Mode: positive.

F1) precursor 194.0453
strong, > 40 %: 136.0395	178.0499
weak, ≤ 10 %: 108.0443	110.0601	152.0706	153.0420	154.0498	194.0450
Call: C9H8NO4+; most likely C9H7NO4 as [M+H]+. No structure assigned. Eluted at 112 s.

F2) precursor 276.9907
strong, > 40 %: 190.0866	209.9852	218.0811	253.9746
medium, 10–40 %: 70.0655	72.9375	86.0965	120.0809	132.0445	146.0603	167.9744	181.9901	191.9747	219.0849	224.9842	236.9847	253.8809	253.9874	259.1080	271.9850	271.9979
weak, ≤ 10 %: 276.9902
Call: Fragments with one fitting formula: 70.0655 C4H8N+. Eluted at 83 s.

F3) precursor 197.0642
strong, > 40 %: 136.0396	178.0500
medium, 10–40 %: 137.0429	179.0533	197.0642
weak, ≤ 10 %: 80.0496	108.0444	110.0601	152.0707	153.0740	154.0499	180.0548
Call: C9H10NO4+; most likely C9H9NO4 as [M+H]+. No structure assigned. The selected precursor is its M+1 isotope peak. Confidence 0.92. Eluted at 113 s.

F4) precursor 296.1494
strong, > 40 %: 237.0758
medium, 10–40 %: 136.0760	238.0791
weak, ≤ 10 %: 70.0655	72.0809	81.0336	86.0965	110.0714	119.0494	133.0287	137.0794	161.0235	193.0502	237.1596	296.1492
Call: Tentative composition C15H22NO5+. A better scan would help confirm this. Confidence 0.72. Eluted at 90 s.
Fragment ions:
136.0760: C8H10NO+
161.0235: C9H5O3+
193.0502: C10H9O4+
237.0758: C12H13O5+ loss of C3H9N
296.1492: precursor

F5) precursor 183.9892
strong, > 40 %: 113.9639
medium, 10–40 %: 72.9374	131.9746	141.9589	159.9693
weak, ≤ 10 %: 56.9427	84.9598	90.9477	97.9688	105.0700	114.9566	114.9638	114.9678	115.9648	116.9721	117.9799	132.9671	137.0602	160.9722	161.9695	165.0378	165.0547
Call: Likely inorganic or metal-containing ion. Confidence 0.80. Eluted at 95 s.

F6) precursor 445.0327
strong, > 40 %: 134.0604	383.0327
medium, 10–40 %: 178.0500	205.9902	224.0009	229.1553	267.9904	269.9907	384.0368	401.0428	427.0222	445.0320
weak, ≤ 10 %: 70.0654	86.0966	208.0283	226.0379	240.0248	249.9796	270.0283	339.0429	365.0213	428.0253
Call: Precursor loses H2O to 427.0222, CO2 to 401.0428. Fragments with one fitting formula: 70.0654 C4H8N+. Eluted at 112 s.

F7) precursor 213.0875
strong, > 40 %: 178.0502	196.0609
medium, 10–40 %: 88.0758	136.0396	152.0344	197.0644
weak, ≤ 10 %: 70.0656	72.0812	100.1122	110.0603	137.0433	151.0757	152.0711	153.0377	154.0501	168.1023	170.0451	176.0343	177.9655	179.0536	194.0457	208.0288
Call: Likely N-Acetyl Mesalazine, CC(=O)Nc1ccc(O)c(C(=O)O)c1 (C9H9NO4, [M+NH4]+). Class: Benzene and substituted derivatives. Confidence 0.84. Eluted at 113 s.
Fragment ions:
88.0758: C4H10NO+
136.0396: C7H6NO2+ loss of C2H7NO2
152.0344: C7H6NO3+ loss of C2H7NO
152.0711: C8H10NO2+ loss of CH3NO2
178.0502: C9H8NO3+ loss of H2O + NH3
196.0609: C9H10NO4+ loss of NH3
Possible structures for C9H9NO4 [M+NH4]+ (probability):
N-Acetyl Mesalazine, CC(=O)Nc1ccc(O)c(C(=O)O)c1, p=84%
5-acetyl-2-amino-4-hydroxybenzoic acid, CC(=O)c1cc(C(=O)O)c(N)cc1O, p=3%
something else, p=13%

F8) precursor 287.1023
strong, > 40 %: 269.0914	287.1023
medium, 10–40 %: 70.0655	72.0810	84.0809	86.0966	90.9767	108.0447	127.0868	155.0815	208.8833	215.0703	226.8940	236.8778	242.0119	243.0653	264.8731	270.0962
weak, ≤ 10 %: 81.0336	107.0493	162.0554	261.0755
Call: Precursor loses H2O to 269.0914. Fragments with one fitting formula: 155.0815 C7H11N2O2+, 127.0868 C6H11N2O+, 108.0447 C6H6NO+, 107.0493 C7H7O+, 86.0966 C5H12N+, 84.0809 C5H10N+, 81.0336 C5H5O+, 72.0810 C4H10N+, 70.0655 C4H8N+. Eluted at 76 s.

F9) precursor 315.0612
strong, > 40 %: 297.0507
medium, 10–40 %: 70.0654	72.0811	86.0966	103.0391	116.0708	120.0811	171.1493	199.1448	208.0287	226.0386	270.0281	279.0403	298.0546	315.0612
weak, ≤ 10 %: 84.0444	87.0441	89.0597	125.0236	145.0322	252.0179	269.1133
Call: Tentative composition C15H11N2O6+. A better scan would help confirm this. Eluted at 117 s.

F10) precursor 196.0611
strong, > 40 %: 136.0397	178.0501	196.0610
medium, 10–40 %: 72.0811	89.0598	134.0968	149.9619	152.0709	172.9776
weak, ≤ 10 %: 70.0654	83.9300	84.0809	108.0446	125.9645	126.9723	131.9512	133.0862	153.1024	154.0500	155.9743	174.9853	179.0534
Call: Likely N-Acetyl Mesalazine, CC(=O)Nc1ccc(O)c(C(=O)O)c1 or a close isomer (C9H9NO4, [M+H]+). Class: Benzene and substituted derivatives. Confidence 0.85. Eluted at 102 s.
Fragment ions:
108.0446: C6H6NO+ loss of C3H4O3
136.0397: C7H6NO2+ loss of C2H4O2
152.0709: C8H10NO2+ loss of CO2
154.0500: C7H8NO3+ loss of C2H2O
178.0501: C9H8NO3+ loss of H2O
196.0610: precursor
Possible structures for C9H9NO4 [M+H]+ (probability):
N-Acetyl Mesalazine, CC(=O)Nc1ccc(O)c(C(=O)O)c1, p=44%
something else, p=56%

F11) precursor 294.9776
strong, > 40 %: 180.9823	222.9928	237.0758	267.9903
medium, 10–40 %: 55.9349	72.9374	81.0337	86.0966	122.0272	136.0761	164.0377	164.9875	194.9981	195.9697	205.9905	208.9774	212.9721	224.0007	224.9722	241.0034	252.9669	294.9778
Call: Reads as iron adduct ion (FeC10H9NO6+). Confidence 0.81. Eluted at 110 s.

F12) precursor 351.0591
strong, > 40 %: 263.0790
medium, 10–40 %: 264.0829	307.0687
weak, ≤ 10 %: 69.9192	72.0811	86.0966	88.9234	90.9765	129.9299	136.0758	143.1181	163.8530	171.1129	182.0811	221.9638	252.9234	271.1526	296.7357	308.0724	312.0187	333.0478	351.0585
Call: C16H12N2NaO6+; most likely C16H12N2O6 as [M+Na]+. No structure assigned. Another ion of the same compound would help confirm this. Confidence 0.87. Eluted at 78 s.
Fragment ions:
263.0790: C14H12N2NaO2+ loss of C2O4
307.0687: C15H12N2NaO4+ loss of CO2
333.0478: C16H10N2NaO5+ loss of H2O
351.0585: precursor

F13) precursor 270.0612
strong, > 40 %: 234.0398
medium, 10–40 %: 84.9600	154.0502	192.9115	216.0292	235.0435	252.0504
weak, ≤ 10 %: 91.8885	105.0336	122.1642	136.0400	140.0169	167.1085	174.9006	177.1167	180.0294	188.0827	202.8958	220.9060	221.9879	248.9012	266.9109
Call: Precursor loses H2O to 252.0504, 2 H2O to 234.0398, 3 H2O to 216.0292. Ranked ion formulas (unconfirmed): C11H12NO7+ 0.92. Top candidate: [M+H]+ of C11H11NO7. Under C11H12NO7+: fragment formulas: 252.0504 C11H10NO6+, 234.0398 C11H8NO5+, 216.0292 C11H6NO4+, 180.0294 C8H6NO4+, 154.0502 C7H8NO3+, 136.0400 C7H6NO2+, 105.0336 C7H5O+. Eluted at 84 s.

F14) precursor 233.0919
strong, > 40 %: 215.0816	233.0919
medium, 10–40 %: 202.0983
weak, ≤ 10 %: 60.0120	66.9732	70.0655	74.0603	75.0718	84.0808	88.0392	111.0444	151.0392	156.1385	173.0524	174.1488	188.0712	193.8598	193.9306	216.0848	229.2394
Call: C12H13N2O3+; most likely C12H12N2O3 as [M+H]+. No structure assigned. Confidence 0.89. Eluted at 116 s.
Fragment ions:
70.0655: C4H8N+
74.0603: C3H8NO+
88.0392: C3H6NO2+
111.0444: C6H7O2+
151.0392: C8H7O3+ loss of C4H6N2
188.0712: C11H10NO2+ loss of CH3NO
215.0816: C12H11N2O2+ loss of H2O
233.0919: precursor
Possible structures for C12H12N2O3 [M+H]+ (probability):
nalidixic acid, CCn1cc(C(=O)O)c(=O)c2ccc(C)nc21, p=33%
something else, p=67%

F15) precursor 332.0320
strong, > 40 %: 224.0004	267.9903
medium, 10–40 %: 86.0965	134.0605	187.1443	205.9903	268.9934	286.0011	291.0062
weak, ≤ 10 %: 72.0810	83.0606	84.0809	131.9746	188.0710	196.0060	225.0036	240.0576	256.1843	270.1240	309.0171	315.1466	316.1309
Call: Fragments with one fitting formula: 86.0965 C5H12N+, 84.0809 C5H10N+, 83.0606 C4H7N2+, 72.0810 C4H10N+. Eluted at 115 s.

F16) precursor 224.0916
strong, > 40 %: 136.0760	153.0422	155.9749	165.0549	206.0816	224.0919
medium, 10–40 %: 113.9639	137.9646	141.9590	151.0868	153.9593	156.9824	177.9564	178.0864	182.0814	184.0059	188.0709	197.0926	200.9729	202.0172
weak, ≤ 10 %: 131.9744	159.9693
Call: C11H14NO4+; most likely C11H13NO4 as [M+H]+. No structure assigned. Eluted at 75 s.

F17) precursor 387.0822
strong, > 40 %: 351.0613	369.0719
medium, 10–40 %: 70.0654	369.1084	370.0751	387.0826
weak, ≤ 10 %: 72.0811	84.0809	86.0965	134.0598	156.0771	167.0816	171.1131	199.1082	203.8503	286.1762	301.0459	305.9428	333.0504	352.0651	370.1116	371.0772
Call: C18H15N2O8+; most likely C18H14N2O8 as [M+H]+. No structure assigned. Confidence 0.75. Eluted at 70 s.
Fragment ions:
70.0654: C4H8N+
351.0613: C18H11N2O6+ loss of 2 H2O
369.0719: C18H13N2O7+ loss of H2O
387.0826: precursor

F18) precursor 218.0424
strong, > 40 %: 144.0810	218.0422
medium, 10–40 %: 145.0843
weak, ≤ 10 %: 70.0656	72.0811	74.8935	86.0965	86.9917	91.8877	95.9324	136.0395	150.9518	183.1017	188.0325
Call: Composition C9H9NNaO4+; not identified further. Another ion of the same compound would help confirm this. Some main peaks are unassigned, so the spectrum may be mixed. Eluted at 111 s.

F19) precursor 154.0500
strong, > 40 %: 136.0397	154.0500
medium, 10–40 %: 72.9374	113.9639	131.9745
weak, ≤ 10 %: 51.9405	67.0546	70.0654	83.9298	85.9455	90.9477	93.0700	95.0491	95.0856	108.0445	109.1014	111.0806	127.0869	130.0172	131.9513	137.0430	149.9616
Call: C7H8NO3+; most likely C7H7NO3 as [M+H]+. No structure assigned. Eluted at 117 s.

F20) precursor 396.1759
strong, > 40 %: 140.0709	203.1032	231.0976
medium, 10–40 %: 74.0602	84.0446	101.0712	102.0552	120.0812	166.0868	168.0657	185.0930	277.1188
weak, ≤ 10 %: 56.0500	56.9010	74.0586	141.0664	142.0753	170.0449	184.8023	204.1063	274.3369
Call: [M+H]+ of C18H25N3O7; a weak lead is Thr-Glu-Phe, CC(O)C(N)C(=O)NC(CCC(=O)O)C(=O)NC(Cc1ccccc1)C(=O)O or something close to it. Class: Carboxylic acids and derivatives. Confidence 0.65. Eluted at 113 s.
Fragment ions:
74.0602: C3H8NO+
84.0446: C4H6NO+
101.0712: C4H9N2O+
102.0552: C4H8NO2+
120.0812: C8H10N+
140.0709: C7H10NO2+
141.0664: C6H9N2O2+
166.0868: C9H12NO2+
168.0657: C8H10NO3+
170.0449: C7H8NO4+
185.0930: C8H13N2O3+
203.1032: C8H15N2O4+
231.0976: C9H15N2O5+
277.1188: C14H17N2O4+
Possible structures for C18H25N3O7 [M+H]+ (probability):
Thr-Glu-Phe, CC(O)C(N)C(=O)NC(CCC(=O)O)C(=O)NC(Cc1ccccc1)C(=O)O, p=65%
Glu-Thr-Phe, CC(O)C(NC(=O)C(N)CCC(=O)O)C(=O)NC(Cc1ccccc1)C(=O)O, p=7%
something else, p=28%

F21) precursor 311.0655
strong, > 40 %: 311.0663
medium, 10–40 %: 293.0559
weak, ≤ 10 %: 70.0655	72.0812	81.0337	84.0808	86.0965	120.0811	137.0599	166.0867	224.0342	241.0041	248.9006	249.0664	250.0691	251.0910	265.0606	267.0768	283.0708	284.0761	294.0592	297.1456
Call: Tentative composition C16H11N2O5+. A better scan would help confirm this. Confidence 0.76. Eluted at 69 s.
Fragment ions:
81.0337: C5H5O+
249.0664: C15H9N2O2+ loss of CH2O3
265.0606: C15H9N2O3+ loss of CH2O2
267.0768: C15H11N2O3+ loss of CO2
283.0708: C15H11N2O4+ loss of CO
293.0559: C16H9N2O4+ loss of H2O
311.0663: precursor

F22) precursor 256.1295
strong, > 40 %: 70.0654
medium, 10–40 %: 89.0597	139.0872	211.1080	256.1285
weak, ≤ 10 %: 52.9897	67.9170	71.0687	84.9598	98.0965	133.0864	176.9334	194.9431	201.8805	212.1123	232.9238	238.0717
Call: Tentative composition C11H18N3O4+. Confidence 0.66. Eluted at 99 s.
Fragment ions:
70.0654: C4H8N+
89.0597: C4H9O2+
98.0965: C6H12N+
133.0864: C6H13O3+
139.0872: C7H11N2O+
211.1080: C10H15N2O3+ loss of CH3NO
256.1285: precursor

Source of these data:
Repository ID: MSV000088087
